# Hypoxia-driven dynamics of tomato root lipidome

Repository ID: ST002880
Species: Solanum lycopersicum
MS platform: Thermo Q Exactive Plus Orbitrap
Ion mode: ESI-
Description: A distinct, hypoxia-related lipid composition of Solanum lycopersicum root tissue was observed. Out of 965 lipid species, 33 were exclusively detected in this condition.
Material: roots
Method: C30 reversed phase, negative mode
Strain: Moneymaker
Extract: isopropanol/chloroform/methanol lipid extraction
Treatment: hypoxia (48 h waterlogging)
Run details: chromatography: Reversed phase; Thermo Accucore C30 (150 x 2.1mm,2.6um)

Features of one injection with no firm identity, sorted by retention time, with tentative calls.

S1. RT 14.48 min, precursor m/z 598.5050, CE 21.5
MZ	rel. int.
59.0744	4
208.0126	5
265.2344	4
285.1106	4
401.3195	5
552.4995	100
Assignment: Ion formula probably C35H68NO6-. Confidence 0.84.
Peak formulas, by exact mass: 552.4995 = C34H66NO4- (loss of CH2O2)

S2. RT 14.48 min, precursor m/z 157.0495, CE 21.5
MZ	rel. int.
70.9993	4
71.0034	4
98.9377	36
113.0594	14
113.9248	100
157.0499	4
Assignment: Reads as inorganic or metal-containing ion. Confidence 0.80. The spectrum may be mixed.

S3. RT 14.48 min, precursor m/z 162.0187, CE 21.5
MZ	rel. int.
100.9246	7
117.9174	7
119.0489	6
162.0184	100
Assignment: Reads as inorganic or metal-containing ion. A better scan would help confirm this. Confidence 0.78.
